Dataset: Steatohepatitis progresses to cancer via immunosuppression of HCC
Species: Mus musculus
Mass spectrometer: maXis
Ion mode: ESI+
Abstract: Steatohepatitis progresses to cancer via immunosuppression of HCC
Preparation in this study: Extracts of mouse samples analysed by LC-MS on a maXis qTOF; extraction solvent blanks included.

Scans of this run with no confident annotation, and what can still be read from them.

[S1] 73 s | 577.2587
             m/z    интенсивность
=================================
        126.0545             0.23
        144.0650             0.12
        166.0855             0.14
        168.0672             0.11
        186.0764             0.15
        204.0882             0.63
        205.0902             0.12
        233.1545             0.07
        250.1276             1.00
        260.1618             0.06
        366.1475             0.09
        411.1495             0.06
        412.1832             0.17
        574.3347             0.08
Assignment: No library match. No confident formula. Low-mass fragments fit 144.0650 C6H10NO3+.

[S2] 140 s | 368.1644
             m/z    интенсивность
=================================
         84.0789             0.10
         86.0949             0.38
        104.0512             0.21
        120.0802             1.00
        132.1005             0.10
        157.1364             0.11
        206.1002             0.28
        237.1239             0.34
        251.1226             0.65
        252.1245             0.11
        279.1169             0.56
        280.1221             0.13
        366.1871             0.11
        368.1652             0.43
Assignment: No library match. No confident formula. Low-mass fragments fit 120.0802 C8H10N+.

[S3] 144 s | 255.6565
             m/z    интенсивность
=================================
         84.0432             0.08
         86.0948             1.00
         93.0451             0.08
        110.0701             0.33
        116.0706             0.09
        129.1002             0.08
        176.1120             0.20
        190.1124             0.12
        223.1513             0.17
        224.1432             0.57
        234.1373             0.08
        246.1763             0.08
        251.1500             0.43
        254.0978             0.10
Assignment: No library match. No confident formula.
